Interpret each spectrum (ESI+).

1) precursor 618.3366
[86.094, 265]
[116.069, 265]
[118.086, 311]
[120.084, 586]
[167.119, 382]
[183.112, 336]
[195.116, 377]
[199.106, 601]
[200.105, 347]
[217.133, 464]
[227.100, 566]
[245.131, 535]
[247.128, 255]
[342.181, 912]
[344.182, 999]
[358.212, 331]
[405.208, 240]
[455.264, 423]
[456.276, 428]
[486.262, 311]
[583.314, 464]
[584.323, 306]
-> By mass alone: 118.086 C5H12NO2+, 116.069 C5H10NO2+. tR 3.0 min.

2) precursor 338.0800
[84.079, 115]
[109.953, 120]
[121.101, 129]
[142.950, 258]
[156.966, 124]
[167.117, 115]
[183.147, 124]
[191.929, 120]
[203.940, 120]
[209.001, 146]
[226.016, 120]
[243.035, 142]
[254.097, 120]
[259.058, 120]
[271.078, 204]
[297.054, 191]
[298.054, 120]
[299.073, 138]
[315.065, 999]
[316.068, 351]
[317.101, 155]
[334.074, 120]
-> By mass alone: 121.101 C9H13+. tR 1.5 min.

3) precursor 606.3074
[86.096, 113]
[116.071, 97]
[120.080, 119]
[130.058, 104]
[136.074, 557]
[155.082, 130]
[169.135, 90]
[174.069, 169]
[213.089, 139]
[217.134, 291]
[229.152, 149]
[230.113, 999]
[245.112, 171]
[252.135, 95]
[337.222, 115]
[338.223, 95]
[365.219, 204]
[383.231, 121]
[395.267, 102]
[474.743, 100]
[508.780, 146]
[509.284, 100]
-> By mass alone: 116.071 C5H10NO2+, 86.096 C5H12N+. tR 2.8 min.

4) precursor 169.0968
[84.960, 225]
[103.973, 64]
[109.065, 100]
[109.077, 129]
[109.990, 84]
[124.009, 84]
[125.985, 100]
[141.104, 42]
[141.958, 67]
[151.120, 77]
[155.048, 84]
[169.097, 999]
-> Ion formula probably C8H13N2O2+. tR 0.5 min.

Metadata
Species named by the depositors: Homo sapiens
MS platform: maXis
Strain: Peptoniphilus sp. BV3C26
Method: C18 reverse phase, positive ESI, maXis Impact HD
Material: culture supernatant
Setting: anaerobic
Extract: SPE, 100% methanol elution
Medium: tryptic soy broth
Data set: HMP cultures full set
Repository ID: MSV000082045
